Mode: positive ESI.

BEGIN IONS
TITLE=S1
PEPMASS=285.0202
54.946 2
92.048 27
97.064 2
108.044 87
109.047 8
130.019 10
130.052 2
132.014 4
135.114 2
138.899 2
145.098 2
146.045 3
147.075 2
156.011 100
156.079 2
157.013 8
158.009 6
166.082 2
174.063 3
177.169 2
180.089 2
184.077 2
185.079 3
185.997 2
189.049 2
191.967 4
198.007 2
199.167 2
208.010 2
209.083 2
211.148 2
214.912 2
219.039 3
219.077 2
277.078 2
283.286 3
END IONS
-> Likely Sulfachloropyridazine, Nc1ccc(S(=O)(=O)Nc2ccc(Cl)nn2)cc1 (C10H9ClN4O2S, [M+H]+). Class: Benzene and substituted derivatives. Confidence 0.76. Eluted at 210 s.
Assigned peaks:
  92.048: C6H6N+ (*c1ccc(N)cc1)
  108.044: C6H6NO+ loss of C4H4ClN3OS
  156.011: C6H6NO2S+ (*S(=O)(=O)c1ccc(N)cc1)
Chance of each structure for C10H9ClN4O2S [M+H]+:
  Sulfachloropyridazine, Nc1ccc(S(=O)(=O)Nc2ccc(Cl)nn2)cc1 0.76
  Sulfaclozine, Nc1ccc(S(=O)(=O)Nc2cncc(Cl)n2)cc1 0.04
  something else 0.20

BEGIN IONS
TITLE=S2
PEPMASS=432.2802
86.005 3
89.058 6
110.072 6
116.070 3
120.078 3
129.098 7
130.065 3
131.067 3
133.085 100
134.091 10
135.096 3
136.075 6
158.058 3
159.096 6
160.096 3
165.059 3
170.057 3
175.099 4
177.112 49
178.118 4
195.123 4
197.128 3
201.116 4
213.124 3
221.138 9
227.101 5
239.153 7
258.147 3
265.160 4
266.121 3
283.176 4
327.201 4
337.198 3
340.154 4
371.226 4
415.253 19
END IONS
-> Likely Nonaethylene glycol, OCCOCCOCCOCCOCCOCCOCCOCCOCCO (C18H38O10, [M+NH4]+). Class: Organooxygen compounds. Confidence 0.75. Eluted at 196 s.
Assigned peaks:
  133.085: C6H13O3+ (*CCOCCOCCO)
  177.112: C8H17O4+ (*CCOCCOCCOCCO)
  195.123: C8H19O5+ (*OCCOCCOCCOCCO)
  221.138: C10H21O5+ (*CCOCCOCCOCCOCCO)
  371.226: C16H35O9+ (*OCCOCCOCCOCCOCCOCCOCCOCCO)
  415.253: C18H39O10+ loss of NH3
Chance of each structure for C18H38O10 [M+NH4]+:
  Nonaethylene glycol, OCCOCCOCCOCCOCCOCCOCCOCCOCCO 0.75
  something else 0.25

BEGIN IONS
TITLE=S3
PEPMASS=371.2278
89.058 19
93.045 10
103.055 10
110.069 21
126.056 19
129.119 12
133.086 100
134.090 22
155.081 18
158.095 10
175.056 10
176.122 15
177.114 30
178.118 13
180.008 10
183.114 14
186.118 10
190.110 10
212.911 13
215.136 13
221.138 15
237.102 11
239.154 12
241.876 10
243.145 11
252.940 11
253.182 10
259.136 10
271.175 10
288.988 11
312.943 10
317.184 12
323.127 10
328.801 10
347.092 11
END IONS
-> Best ion formula, uncertain: C16H35O9+. A better scan would help confirm this. Much of the strong signal is not assigned to this ion. Eluted at 177 s.

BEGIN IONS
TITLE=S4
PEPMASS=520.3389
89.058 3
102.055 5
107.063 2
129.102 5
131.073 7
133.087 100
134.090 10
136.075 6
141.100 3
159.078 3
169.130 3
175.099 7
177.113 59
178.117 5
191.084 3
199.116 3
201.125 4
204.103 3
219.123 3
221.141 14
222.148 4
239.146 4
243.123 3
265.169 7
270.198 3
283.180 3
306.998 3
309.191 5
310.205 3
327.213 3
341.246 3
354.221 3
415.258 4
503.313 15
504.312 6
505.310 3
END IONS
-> Precursor loses NH3 to 503.313. Low-mass fragments fit 102.055 C4H8NO2+. Tentative formulas, best first: C28H46N3O6+ (91% of fragment height). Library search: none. Eluted at 220 s.

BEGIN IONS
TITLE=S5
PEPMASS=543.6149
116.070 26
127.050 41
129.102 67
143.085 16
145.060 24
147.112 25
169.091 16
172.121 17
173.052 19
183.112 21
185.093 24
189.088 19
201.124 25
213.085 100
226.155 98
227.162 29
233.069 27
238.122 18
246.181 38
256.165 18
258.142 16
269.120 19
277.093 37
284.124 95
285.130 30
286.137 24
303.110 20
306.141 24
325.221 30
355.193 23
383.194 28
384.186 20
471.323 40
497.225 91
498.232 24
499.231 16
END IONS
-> Low-mass fragments fit 143.085 C11H11+, 116.070 C5H10NO2+. No confident formula. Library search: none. Eluted at 209 s.

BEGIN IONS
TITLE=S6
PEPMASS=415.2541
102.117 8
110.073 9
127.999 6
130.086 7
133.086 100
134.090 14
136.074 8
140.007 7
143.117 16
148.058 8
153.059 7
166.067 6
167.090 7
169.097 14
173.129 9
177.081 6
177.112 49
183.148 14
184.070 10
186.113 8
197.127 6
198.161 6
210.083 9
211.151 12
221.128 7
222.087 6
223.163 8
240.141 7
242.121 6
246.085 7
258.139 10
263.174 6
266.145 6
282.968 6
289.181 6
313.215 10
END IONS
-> Likely Nonaethylene glycol, OCCOCCOCCOCCOCCOCCOCCOCCOCCO (C18H38O10, [M+H]+). A better scan would help confirm this. Confidence 0.76. Eluted at 194 s.
Assigned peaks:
  133.086: C6H13O3+ (*CCOCCOCCO)
  167.090: C6H15O5+
  177.112: C8H17O4+ (*CCOCCOCCOCCO)
Chance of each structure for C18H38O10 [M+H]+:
  Nonaethylene glycol, OCCOCCOCCOCCOCCOCCOCCOCCOCCO 0.76
  something else 0.24

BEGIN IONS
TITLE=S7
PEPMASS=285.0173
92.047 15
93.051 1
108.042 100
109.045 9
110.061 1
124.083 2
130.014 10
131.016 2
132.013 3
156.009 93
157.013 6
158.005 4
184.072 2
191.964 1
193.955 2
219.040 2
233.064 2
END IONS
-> Tentatively Sulfachloropyridazine, Nc1ccc(S(=O)(=O)Nc2ccc(Cl)nn2)cc1 (C10H9ClN4O2S, [M+H]+). Class: Benzene and substituted derivatives. Confidence 0.65. Eluted at 212 s.
Chance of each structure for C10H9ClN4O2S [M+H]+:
  Sulfachloropyridazine, Nc1ccc(S(=O)(=O)Nc2ccc(Cl)nn2)cc1 0.65
  Sulfaclozine, Nc1ccc(S(=O)(=O)Nc2cncc(Cl)n2)cc1 0.05
  something else 0.30

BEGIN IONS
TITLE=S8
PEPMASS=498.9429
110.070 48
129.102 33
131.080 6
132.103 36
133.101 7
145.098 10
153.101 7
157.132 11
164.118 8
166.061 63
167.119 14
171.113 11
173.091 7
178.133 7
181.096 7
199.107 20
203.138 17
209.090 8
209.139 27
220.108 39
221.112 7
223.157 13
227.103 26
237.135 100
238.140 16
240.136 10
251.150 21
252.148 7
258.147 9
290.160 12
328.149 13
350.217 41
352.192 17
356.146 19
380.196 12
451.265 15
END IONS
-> Low-mass fragments fit 167.119 C9H15N2O+, 133.101 C10H13+, 132.103 C6H14NO2+. No confident formula. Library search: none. Eluted at 226 s.

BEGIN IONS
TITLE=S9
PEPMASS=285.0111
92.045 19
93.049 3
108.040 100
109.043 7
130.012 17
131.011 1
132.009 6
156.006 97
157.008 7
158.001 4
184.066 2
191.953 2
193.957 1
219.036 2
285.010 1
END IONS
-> Best ion formula, uncertain: C9H9N4O3S2+. Eluted at 218 s.

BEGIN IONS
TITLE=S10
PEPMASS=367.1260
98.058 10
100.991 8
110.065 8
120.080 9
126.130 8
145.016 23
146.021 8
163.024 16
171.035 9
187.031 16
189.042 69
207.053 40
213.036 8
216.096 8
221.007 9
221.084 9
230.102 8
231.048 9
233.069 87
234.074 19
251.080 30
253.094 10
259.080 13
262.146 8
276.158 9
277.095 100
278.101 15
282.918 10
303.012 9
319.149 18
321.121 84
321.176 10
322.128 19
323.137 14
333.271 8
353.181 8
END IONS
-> Precursor loses CO2 to 323.137, CH2O2 to 321.121. Tentative formulas, best first: C13H24N2O8P+ (91% of fragment height). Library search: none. Eluted at 115 s.

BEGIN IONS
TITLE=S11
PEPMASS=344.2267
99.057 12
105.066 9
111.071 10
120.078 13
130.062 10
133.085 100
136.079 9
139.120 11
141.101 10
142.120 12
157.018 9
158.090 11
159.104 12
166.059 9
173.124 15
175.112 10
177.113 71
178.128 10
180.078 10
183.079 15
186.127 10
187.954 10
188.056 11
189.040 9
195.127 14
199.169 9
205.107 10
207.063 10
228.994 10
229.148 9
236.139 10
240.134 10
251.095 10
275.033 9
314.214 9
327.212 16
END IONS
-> Tentatively heptaethylene glycol, OCCOCCOCCOCCOCCOCCOCCO (C14H30O8, [M+NH4]+). Confidence 0.58. Eluted at 147 s.
Assigned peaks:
  133.085: C6H13O3+
  175.112: C12H15O+ loss of C2H19NO7
  177.113: C8H17O4+ loss of C6H17NO4
  186.127: C13H16N+ loss of CH18O8
  199.169: C12H23O2+ loss of C2H11NO6
Chance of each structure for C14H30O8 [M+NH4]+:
  heptaethylene glycol, OCCOCCOCCOCCOCCOCCOCCO 0.58
  something else 0.42

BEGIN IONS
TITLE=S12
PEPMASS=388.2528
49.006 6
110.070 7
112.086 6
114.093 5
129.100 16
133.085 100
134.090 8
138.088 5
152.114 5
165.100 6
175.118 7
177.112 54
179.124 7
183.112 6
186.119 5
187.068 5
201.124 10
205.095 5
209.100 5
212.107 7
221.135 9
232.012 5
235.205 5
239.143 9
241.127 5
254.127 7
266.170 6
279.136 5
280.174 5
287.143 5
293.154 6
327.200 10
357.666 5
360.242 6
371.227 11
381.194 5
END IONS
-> Likely Octaethylene glycol, OCCOCCOCCOCCOCCOCCOCCOCCO (C16H34O9, [M+NH4]+). A better scan would help confirm this. Confidence 0.76. Eluted at 175 s.
Assigned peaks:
  49.006: C4H+
  133.085: C6H13O3+ (*CCOCCOCCO)
  177.112: C8H17O4+ (*CCOCCOCCOCCO)
  209.100: C8H17O6+ loss of C8H21NO3
  241.127: C9H21O7+ loss of C7H17NO2
  327.200: C14H31O8+ (*OCCOCCOCCOCCOCCOCCOCCO)
  371.227: C16H35O9+ loss of NH3
Chance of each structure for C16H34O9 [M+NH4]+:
  Octaethylene glycol, OCCOCCOCCOCCOCCOCCOCCOCCO 0.76
  something else 0.24

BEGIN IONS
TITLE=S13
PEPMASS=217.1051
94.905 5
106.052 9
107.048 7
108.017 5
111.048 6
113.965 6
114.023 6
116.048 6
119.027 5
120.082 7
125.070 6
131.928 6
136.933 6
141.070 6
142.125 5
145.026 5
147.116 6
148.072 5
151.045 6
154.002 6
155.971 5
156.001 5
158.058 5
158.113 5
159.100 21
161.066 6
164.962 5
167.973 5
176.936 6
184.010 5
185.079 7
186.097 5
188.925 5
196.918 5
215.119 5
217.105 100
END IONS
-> Precursor loses CH4O to 185.079. Low-mass fragments fit 147.116 C11H15+, 141.070 C11H9+, 120.082 C8H10N+. Commonly read as 120.082 (phenylalanine immonium), though other structures fit. No confident formula. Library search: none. Eluted at 34 s.

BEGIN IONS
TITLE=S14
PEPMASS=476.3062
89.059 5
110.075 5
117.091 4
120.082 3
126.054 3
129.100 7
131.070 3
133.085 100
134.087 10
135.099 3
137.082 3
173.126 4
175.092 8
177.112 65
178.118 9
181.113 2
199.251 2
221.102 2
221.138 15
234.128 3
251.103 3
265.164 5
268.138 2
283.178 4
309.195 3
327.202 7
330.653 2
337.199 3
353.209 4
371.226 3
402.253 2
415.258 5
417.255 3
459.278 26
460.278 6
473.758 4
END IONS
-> Likely decaethylene glycol, OCCOCCOCCOCCOCCOCCOCCOCCOCCOCCO (C20H42O11, [M+NH4]+). Class: Organooxygen compounds. Confidence 0.73. Eluted at 209 s.
Assigned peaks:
  89.059: C4H9O2+ (*CCOCCO)
  133.085: C6H13O3+ (*CCOCCOCCO)
  177.112: C8H17O4+ (*CCOCCOCCOCCO)
  221.138: C10H21O5+ (*CCOCCOCCOCCOCCO)
  327.202: C14H31O8+ (*OCCOCCOCCOCCOCCOCCOCCO)
  459.278: C20H43O11+ loss of NH3
  460.278: C19H42NO11+ loss of CH4
Chance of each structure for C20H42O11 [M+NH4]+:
  decaethylene glycol, OCCOCCOCCOCCOCCOCCOCCOCCOCCOCCO 0.73
  something else 0.27

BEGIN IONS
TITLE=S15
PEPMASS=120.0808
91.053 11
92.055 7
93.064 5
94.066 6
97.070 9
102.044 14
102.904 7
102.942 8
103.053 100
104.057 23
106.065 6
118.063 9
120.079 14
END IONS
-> The ion is C8H10N+. A better scan would help confirm this. Confidence 0.98. Eluted at 34 s.
Assigned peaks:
  91.053: C7H7+ loss of CH3N
  94.066: C6H8N+ loss of C2H2
  103.053: C8H7+ loss of NH3
  106.065: C7H8N+ loss of CH2
  120.079: C8H10N+ (precursor)

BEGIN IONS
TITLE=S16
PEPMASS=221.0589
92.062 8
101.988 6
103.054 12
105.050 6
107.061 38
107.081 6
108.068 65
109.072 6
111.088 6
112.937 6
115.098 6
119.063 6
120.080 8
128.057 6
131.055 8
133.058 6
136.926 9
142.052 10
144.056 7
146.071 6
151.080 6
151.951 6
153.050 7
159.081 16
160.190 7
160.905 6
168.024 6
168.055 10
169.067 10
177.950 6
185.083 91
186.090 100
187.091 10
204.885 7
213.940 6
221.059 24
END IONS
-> Best ion formula, uncertain: C10H10ClN4+. Confidence 0.55. Eluted at 44 s.
Assigned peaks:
  103.054: C8H7+ loss of C2H3ClN4
  107.061: C6H7N2+ loss of C4H3ClN2
  120.080: C8H10N+ loss of C2ClN3
  144.056: C8H6N3+ loss of C2H4ClN
  146.071: C8H8N3+ loss of C2H2ClN
  185.083: C10H9N4+ loss of HCl
  221.059: C10H10ClN4+ (precursor)
Chance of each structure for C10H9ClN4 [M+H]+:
  Cc1cc2cc3n(c2nn1)N=C(Cl)CC3 0.10
  something else 0.90

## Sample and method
Organism: Homo sapiens
Acquired on: maXis
Method: aqueous extract, maXis
Material: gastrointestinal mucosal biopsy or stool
Title: Human dataset
Keywords: Human, Gastrointestinal tract
